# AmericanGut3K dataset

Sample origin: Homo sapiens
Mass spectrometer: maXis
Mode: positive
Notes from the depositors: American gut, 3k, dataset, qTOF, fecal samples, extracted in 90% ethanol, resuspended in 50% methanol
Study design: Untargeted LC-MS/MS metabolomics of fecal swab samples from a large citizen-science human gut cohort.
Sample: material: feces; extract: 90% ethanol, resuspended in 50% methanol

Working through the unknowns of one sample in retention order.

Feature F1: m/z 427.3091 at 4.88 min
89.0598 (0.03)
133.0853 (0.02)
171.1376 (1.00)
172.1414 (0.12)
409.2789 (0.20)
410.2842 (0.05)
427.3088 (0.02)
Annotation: Formula candidates: C22H43N4O2S+, score 0.31; C25H39N4O2+, score 0.19. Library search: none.

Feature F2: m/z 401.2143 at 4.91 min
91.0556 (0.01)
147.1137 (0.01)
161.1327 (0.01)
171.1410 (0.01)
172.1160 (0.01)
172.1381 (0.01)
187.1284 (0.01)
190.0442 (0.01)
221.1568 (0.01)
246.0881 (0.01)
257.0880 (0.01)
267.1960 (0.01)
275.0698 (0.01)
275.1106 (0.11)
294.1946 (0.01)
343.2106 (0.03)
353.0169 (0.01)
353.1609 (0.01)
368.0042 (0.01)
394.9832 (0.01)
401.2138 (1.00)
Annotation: Likely formula C18H34O8 ([M+Na]+, ion C18H34NaO8+). This scan alone may not settle the call. (p = 0.93).
Candidates for C18H34O8 [M+Na]+, with the chance of each: CCCCCCCC(=O)OCCOCCOCCOCCOCC(=O)O (44%); CCCCC(CC)C(=O)OCCOCCOCCOCCOCC(=O)O (23%); not listed (33%)
Fragment ions: m/z 161.1327 C12H17+; m/z 267.1960 C16H27O3+; m/z 401.2138 precursor

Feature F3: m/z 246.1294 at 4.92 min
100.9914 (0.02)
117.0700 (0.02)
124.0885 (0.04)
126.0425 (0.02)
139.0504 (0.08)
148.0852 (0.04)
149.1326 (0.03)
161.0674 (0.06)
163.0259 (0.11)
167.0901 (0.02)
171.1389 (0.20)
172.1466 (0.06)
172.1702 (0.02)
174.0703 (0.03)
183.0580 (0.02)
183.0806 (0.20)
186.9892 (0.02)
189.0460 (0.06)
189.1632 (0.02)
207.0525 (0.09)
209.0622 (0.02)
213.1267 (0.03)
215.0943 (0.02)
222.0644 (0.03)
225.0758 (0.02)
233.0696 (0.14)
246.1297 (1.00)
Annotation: Low-mass fragments fit 117.0700 C9H9+. Formula: undetermined. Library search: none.

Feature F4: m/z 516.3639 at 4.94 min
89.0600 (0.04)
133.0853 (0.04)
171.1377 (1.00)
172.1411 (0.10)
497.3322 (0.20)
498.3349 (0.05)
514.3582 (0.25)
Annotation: Formula candidates: C26H50N3O7+, score 0.08. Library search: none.

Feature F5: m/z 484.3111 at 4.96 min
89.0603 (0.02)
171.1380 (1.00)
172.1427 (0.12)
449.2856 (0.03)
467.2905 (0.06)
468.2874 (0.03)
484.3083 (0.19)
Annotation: Best ion formula, uncertain: C22H46NO10+. This ion alone may not settle the call. (p = 0.57).
Fragment ions: m/z 171.1380 C10H19O2+; m/z 484.3083 precursor

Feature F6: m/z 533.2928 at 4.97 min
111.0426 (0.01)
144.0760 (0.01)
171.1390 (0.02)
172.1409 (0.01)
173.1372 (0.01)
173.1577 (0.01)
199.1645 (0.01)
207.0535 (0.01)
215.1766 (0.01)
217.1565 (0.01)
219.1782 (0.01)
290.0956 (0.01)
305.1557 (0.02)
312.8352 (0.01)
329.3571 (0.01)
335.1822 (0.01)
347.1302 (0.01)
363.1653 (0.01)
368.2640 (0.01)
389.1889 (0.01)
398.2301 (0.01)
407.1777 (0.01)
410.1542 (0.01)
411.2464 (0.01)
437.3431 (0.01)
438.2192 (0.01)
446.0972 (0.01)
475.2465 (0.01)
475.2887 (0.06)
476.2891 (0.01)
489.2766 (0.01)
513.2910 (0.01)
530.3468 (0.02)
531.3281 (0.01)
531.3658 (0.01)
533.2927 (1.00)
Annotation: Best ion formula, uncertain: C24H46NaO11+. This scan alone may not settle the call.

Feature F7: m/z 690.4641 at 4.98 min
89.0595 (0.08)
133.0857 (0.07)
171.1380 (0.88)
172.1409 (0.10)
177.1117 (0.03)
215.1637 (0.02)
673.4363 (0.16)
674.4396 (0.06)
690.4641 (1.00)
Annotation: Likely CCCCCCCC(=O)OCCOCCOCCOCCOCCOCCOCCOCCOCCOCCOCCOCCO (C32H64O14, [M+NH4]+). Class: Fatty Acyls. (p = 0.78).
Candidates for C32H64O14 [M+NH4]+, with the chance of each: CCCCCCCC(=O)OCCOCCOCCOCCOCCOCCOCCOCCOCCOCCOCCOCCO (78%); not listed (22%)
Fragment ions: m/z 89.0595 C4H9O2+ (piece *CCOCCO); m/z 171.1380 C10H19O2+ (piece *CCOC(=O)CCCCCCC); m/z 673.4363 C32H65O14+; m/z 690.4641 precursor

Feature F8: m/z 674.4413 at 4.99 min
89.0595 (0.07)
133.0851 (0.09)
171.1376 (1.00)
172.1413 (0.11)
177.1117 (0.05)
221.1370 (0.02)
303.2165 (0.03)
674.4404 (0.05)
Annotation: Low-mass fragments fit 89.0595 C4H9O2+. Formula candidates: C42H60NO6+, score 0.11. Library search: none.

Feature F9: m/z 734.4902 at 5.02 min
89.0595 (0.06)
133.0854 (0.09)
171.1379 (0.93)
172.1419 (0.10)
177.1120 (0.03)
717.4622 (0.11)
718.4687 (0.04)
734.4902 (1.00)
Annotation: Likely CCCCCCCC(=O)OCCOCCOCCOCCOCCOCCOCCOCCOCCOCCOCCOCCOCCO (C34H68O15, [M+NH4]+). (p = 0.74).
Candidates for C34H68O15 [M+NH4]+, with the chance of each: CCCCCCCC(=O)OCCOCCOCCOCCOCCOCCOCCOCCOCCOCCOCCOCCOCCO (74%); CCCCC(CC)C(=O)OCCOCCOCCOCCOCCOCCOCCOCCOCCOCCOCCOCCOCCO (4%); not listed (22%)
Fragment ions: m/z 89.0595 C4H9O2+ (piece *CCOCCO); m/z 171.1379 C10H19O2+ (piece *CCOC(=O)CCCCCCC); m/z 717.4622 C34H69O15+; m/z 734.4902 precursor

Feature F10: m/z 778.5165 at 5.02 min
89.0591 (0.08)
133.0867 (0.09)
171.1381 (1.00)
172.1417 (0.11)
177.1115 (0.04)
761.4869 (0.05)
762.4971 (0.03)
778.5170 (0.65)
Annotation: Likely CCCCCCCC(=O)OCCOCCOCCOCCOCCOCCOCCOCCOCCOCCOCCOCCOCCOCCO (C36H72O16, [M+NH4]+). (p = 0.72).
Candidates for C36H72O16 [M+NH4]+, with the chance of each: CCCCCCCC(=O)OCCOCCOCCOCCOCCOCCOCCOCCOCCOCCOCCOCCOCCOCCO (72%); CCCCC(CC)C(=O)OCCOCCOCCOCCOCCOCCOCCOCCOCCOCCOCCOCCOCCOCCO (4%); not listed (24%)
Fragment ions: m/z 89.0591 C4H9O2+ (piece *CCOCCO); m/z 171.1381 C10H19O2+ (piece *CCOC(=O)CCCCCCC); m/z 761.4869 C36H73O16+; m/z 778.5170 precursor

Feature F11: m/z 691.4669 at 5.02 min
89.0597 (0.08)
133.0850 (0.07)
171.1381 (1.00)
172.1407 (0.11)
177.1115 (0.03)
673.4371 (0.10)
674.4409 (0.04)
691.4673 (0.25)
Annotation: Likely CCCCCCCC(=O)OCCOCCOCCOCCOCCOCCOCCOCCOCCOCCOCCOCCO (C32H64O14, [M+NH4]+). Class: Fatty Acyls. The selected precursor is its M+1 isotope peak. (p = 0.70)

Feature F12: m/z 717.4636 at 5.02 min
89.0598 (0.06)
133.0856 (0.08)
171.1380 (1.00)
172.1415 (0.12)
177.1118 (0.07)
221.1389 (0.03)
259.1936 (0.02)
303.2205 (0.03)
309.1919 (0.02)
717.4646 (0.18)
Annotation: Likely CCCCCCCC(=O)OCCOCCOCCOCCOCCOCCOCCOCCOCCOCCOCCOCCOCCO (C34H68O15, [M+H]+). (p = 0.75).
Candidates for C34H68O15 [M+H]+, with the chance of each: CCCCCCCC(=O)OCCOCCOCCOCCOCCOCCOCCOCCOCCOCCOCCOCCOCCO (75%); not listed (25%)
Fragment ions: m/z 89.0598 C4H9O2+ (piece *CCOCCO); m/z 171.1380 C10H19O2+ (piece *CCOC(=O)CCCCCCC); m/z 717.4646 precursor

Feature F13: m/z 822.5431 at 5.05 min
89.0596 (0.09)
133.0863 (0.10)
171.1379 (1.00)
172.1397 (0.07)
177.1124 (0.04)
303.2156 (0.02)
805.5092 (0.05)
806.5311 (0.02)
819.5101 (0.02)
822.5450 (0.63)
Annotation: Likely CCCCCCCC(=O)OCCOCCOCCOCCOCCOCCOCCOCCOCCOCCOCCOCCOCCOCCOCCO (C38H76O17, [M+NH4]+). (p = 0.73).
Candidates for C38H76O17 [M+NH4]+, with the chance of each: CCCCCCCC(=O)OCCOCCOCCOCCOCCOCCOCCOCCOCCOCCOCCOCCOCCOCCOCCO (73%); CCCCC(CC)C(=O)OCCOCCOCCOCCOCCOCCOCCOCCOCCOCCOCCOCCOCCOCCOCCO (4%); not listed (23%)
Fragment ions: m/z 89.0596 C4H9O2+ (piece *CCOCCO); m/z 171.1379 C10H19O2+ (piece *CCOC(=O)CCCCCCC); m/z 805.5092 C38H77O17+; m/z 822.5450 precursor

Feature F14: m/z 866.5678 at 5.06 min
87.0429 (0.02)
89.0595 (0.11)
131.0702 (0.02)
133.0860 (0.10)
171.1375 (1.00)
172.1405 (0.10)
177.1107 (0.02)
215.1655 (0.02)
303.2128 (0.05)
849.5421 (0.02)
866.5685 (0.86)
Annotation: Likely CCCCCCCC(=O)OCCOCCOCCOCCOCCOCCOCCOCCOCCOCCOCCOCCOCCOCCOCCOCCO (C40H80O18, [M+NH4]+). (p = 0.71).
Candidates for C40H80O18 [M+NH4]+, with the chance of each: CCCCCCCC(=O)OCCOCCOCCOCCOCCOCCOCCOCCOCCOCCOCCOCCOCCOCCOCCOCCO (71%); not listed (29%)
Fragment ions: m/z 89.0595 C4H9O2+ (piece *CCOCCO); m/z 171.1375 C10H19O2+ (piece *CCOC(=O)CCCCCCC); m/z 866.5685 precursor

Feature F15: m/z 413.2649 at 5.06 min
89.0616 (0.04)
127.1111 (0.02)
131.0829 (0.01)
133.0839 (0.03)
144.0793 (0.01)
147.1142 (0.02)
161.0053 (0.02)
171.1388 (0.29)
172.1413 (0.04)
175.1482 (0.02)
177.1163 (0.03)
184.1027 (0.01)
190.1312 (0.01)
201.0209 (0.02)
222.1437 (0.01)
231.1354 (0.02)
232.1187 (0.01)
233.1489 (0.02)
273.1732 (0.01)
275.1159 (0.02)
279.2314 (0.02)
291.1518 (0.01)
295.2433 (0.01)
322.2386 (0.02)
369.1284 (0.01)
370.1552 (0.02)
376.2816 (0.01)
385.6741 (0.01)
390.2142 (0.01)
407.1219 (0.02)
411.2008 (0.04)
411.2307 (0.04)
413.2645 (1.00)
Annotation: Best ion formula, uncertain: C24H38NaO4+. This scan alone may not settle the call.

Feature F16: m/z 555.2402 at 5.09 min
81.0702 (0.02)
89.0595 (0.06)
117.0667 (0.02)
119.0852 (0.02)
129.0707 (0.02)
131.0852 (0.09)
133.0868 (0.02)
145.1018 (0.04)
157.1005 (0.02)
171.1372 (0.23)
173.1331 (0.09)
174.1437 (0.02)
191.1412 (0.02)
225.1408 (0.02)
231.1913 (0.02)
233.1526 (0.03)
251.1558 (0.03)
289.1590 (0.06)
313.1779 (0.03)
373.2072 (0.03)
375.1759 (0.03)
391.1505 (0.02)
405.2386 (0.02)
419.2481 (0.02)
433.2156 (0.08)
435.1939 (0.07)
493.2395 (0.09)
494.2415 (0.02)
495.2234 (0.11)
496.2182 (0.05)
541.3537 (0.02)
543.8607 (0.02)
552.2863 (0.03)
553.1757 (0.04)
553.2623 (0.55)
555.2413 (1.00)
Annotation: Best ion formula, uncertain: C25H40NaO12+. This ion alone may not settle the call. (p = 0.76).
Fragment ions: m/z 89.0595 C4H9O2+; m/z 119.0852 C9H11+; m/z 131.0852 C10H11+; m/z 145.1018 C11H13+; m/z 171.1372 C10H19O2+; m/z 173.1331 C13H17+; m/z 191.1412 C11H20NaO+; m/z 233.1526 C15H21O2+; m/z 289.1590 C21H21O+; m/z 313.1779 C18H26NaO3+; m/z 373.2072 C15H33O10+; m/z 375.1759 C19H28NaO6+; m/z 493.2395 C24H38NaO9+; m/z 495.2234 C25H35O10+; m/z 555.2413 precursor
